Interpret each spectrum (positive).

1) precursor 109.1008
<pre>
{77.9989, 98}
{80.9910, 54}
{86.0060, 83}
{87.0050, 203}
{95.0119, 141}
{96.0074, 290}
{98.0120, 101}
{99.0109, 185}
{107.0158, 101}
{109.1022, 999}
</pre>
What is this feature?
Best ion formula, uncertain: C8H13+. This scan alone may not settle the call. Much of the strong signal is not assigned to this ion. Elutes at 136 s.

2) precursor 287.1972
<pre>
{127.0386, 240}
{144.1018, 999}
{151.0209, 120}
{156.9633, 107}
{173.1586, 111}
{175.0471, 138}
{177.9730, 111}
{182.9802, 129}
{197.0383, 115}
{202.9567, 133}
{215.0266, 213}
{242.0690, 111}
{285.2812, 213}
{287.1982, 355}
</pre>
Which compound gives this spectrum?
Best ion formula, uncertain: C14H27N2O4+. This scan alone may not settle the call. Elutes at 18 s.

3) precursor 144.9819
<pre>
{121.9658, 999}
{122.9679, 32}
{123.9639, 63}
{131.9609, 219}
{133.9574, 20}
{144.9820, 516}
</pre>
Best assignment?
Reads as inorganic or metal-containing ion. Confidence 0.80. Elutes at 84 s.

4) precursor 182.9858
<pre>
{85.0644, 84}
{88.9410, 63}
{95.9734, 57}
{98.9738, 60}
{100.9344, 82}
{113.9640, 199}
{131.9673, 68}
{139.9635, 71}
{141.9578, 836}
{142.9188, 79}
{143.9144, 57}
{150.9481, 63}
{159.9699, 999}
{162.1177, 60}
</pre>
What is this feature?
Reads as inorganic or metal-containing ion. Confidence 0.80. Elutes at 91 s.

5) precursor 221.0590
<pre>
{108.0655, 36}
{143.0469, 26}
{145.0640, 25}
{158.0731, 22}
{159.9667, 21}
{163.0732, 24}
{175.9330, 24}
{185.0813, 177} C10H9N4+
{186.0892, 269}
{186.1440, 25}
{188.9267, 23}
{210.0422, 35}
{214.9272, 21}
{221.0599, 999} C10H10ClN4+ (precursor)
</pre>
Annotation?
Ion C10H10ClN4+, likely [M+H]+ of C10H9ClN4; structure open. This scan alone may not settle the call. Confidence 0.91. Elutes at 80 s.
Chance of each structure for C10H9ClN4 [M+H]+: 4-N-(6-chloropyridazin-3-yl)benzene-1,4-diamine, Nc1ccc(Nc2ccc(Cl)nn2)cc1 (0.26) | 4-N-(5-chloropyrimidin-2-yl)benzene-1,4-diamine, Nc1ccc(Nc2ncc(Cl)cn2)cc1 (0.04) | Nc1ccc(Nc2nccc(Cl)n2)cc1 (in silico) (0.03) | not listed (0.67)

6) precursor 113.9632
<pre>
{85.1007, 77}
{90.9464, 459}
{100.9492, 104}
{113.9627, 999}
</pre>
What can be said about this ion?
Reads as iron adduct ion (FeC2H4NO+). This scan alone may not settle the call. Confidence 0.94. Elutes at 68 s.

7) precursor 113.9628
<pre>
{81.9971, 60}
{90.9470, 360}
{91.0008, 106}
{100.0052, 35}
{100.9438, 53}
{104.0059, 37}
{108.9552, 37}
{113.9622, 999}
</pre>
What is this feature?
Reads as inorganic or metal-containing ion. This scan alone may not settle the call. Confidence 0.58. Elutes at 131 s.

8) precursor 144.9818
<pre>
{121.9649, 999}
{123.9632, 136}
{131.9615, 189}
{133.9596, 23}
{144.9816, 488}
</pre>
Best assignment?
Reads as inorganic or metal-containing ion. Confidence 0.80. Elutes at 113 s.

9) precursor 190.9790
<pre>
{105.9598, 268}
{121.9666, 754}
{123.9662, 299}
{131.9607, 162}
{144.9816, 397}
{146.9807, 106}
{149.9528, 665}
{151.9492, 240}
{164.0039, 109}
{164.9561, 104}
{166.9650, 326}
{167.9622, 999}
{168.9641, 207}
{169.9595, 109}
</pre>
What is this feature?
Reads as inorganic or metal-containing ion. Confidence 0.80. Elutes at 21 s.

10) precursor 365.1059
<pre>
{185.0436, 96} C8H9O5+
{186.0474, 48}
{193.0582, 44}
{193.9844, 26}
{203.0521, 394} C6H12NaO6+
{204.0562, 108}
{205.9857, 25}
{263.0447, 32}
{282.0762, 50}
{321.0199, 33}
{336.9821, 25}
{363.1560, 27}
{363.2107, 30}
{365.1049, 999} C12H22NaO11+ (precursor)
</pre>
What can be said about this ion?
Ion C12H22NaO11+, likely [M+Na]+ of C12H22O11; structure open. Confidence 0.70. Elutes at 17 s.

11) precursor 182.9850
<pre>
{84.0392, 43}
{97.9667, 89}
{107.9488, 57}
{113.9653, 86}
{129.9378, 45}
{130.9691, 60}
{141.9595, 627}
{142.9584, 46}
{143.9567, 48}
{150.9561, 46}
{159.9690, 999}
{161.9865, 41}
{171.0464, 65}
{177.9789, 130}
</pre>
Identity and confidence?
Reads as inorganic or metal-containing ion. Confidence 0.80. Elutes at 55 s.

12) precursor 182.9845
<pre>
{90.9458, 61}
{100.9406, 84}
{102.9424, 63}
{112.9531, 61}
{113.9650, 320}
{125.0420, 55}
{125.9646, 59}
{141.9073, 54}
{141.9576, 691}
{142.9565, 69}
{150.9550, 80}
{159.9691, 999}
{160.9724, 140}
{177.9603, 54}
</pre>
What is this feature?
Reads as inorganic or metal-containing ion. Confidence 0.80. Elutes at 121 s.

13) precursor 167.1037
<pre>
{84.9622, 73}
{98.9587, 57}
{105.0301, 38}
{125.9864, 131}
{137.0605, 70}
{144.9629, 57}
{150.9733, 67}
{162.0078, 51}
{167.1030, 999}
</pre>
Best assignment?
Best ion formula, uncertain: C8H16NaO2+. This scan alone may not settle the call. Elutes at 123 s.

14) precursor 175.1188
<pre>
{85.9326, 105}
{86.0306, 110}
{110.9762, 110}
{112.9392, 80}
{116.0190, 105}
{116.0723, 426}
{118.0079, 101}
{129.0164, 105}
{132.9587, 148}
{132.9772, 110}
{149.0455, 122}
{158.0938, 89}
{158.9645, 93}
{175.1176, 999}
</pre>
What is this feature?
Best ion formula, uncertain: C6H15N4O2+. Much of the strong signal is not assigned to this ion. Elutes at 19 s.

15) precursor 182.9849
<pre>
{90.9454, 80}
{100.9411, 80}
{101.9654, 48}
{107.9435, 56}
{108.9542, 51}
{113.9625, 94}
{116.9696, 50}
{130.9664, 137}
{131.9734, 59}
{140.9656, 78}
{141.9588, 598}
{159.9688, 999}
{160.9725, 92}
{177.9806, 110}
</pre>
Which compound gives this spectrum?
Reads as inorganic or metal-containing ion. Confidence 0.80. Elutes at 25 s.

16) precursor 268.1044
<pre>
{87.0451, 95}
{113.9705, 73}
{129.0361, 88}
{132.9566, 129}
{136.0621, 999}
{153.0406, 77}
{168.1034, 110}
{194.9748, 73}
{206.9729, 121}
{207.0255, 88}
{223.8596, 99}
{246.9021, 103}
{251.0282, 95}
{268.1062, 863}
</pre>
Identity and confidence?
Neutral losses: C5H8O4 to 136.0621. No confident formula. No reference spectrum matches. Elutes at 20 s.

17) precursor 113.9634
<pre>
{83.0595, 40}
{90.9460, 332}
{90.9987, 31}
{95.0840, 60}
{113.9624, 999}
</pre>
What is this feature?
Reads as iron adduct ion (FeC2H4NO+). This scan alone may not settle the call. Confidence 0.94. Elutes at 101 s.

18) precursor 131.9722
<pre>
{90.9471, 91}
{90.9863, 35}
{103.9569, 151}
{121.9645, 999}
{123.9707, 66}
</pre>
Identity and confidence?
Reads as inorganic or metal-containing ion. This scan alone may not settle the call. Confidence 0.61. Elutes at 130 s.

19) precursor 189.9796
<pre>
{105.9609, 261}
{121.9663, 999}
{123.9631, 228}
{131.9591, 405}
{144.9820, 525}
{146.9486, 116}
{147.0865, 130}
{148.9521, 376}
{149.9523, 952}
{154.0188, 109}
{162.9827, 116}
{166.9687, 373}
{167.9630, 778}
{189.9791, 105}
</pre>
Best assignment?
Reads as inorganic or metal-containing ion. Confidence 0.80. Elutes at 23 s.

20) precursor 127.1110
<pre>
{81.0646, 134}
{81.0820, 89}
{102.9680, 110}
{108.9610, 57}
{109.1009, 999} C8H13+
{110.0600, 150}
{111.0841, 65}
{127.1124, 386} C8H15O+ (precursor)
</pre>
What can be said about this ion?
The ion is C8H15O+. This scan alone may not settle the call. Confidence 0.92. Elutes at 136 s.

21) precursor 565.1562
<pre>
{283.0605, 317} C16H11O5+
{284.0620, 161}
{313.0732, 710} C10H17O11+
{314.0731, 134}
{323.0942, 112} C12H19O10+
{337.0697, 122} C19H13O6+
{367.0829, 154}
{379.0786, 126}
{397.0937, 261}
{398.0977, 105}
{415.1025, 310} C21H19O9+
{433.1163, 546}
{434.1161, 92}
{565.1565, 999} C26H29O14+ (precursor)
</pre>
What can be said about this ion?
Tentatively O=c1cc(-c2ccc(O)cc2)oc2c(C3OC(CO)C(O)C(O)C3OC3OC(CO)C(O)C3O)c(O)cc(O)c12 or a related isomer (C26H28O14, [M+H]+). Confidence 0.52. Elutes at 135 s.
Chance of each structure for C26H28O14 [M+H]+: Isovitexin 2''-O-arabinoside, O=c1cc(-c2ccc(O)cc2)oc2cc(O)c(C3OC(CO)C(O)C(O)C3OC3OCC(O)C(O)C3O)c(O)c12 (0.10) | O=c1cc(-c2ccc(O)cc2)oc2c(C3OC(CO)C(O)C(O)C3OC3OCC(O)C(O)C3O)c(O)cc(O)c12 (0.06) | O=c1cc(-c2ccc(O)cc2)oc2c(C3OC(CO)C(O)C(O)C3OC3OC(CO)C(O)C3O)c(O)cc(O)c12 (0.04) | not listed (0.80)

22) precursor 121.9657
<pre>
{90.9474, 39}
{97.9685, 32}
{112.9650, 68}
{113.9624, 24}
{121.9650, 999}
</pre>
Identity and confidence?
Reads as inorganic or metal-containing ion. This scan alone may not settle the call. Confidence 0.75. Elutes at 72 s.

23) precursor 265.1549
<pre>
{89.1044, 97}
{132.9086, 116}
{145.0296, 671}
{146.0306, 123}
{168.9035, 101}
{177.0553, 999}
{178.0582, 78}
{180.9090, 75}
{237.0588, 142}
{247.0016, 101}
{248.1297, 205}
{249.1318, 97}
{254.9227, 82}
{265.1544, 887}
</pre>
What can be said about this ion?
The ion is C14H21N2O3+. This scan alone may not settle the call. Elutes at 92 s.

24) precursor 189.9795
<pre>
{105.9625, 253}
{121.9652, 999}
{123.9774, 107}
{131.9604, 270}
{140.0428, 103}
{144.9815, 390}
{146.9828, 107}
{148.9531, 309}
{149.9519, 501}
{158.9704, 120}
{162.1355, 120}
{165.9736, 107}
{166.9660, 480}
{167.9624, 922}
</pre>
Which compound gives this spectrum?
Reads as inorganic or metal-containing ion. Confidence 0.80. Elutes at 54 s.

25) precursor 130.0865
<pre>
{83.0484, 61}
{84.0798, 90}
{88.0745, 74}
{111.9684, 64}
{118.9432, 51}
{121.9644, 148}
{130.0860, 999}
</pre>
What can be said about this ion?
Ion C6H12NO2+, likely [M+H]+ of C6H11NO2; structure open. Elutes at 20 s.

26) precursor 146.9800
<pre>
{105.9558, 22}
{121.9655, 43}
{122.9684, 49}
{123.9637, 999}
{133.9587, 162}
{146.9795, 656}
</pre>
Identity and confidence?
Reads as inorganic or metal-containing ion. Confidence 0.80. Elutes at 136 s.

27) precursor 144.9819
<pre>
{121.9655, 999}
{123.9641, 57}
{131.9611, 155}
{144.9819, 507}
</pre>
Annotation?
Reads as inorganic or metal-containing ion. Confidence 0.80. Elutes at 134 s.

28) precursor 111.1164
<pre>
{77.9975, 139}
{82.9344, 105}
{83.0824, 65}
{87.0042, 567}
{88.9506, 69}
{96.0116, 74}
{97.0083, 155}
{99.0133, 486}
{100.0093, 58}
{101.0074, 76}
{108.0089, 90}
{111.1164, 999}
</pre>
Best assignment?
Best ion formula, uncertain: C8H15+. This scan alone may not settle the call. Much of the strong signal is not assigned to this ion. Elutes at 111 s.

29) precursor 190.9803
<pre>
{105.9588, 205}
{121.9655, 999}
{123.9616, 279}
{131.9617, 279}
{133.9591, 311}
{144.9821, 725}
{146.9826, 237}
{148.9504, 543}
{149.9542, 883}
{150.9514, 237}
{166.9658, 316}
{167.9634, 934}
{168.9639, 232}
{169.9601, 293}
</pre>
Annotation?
Reads as inorganic or metal-containing ion. Confidence 0.80. Elutes at 64 s.

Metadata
Organism: Citrus sinensis
Acquired on: maXis 4G
Strain: Valencia orange
Material: leaf
Extract: ethanol
Title: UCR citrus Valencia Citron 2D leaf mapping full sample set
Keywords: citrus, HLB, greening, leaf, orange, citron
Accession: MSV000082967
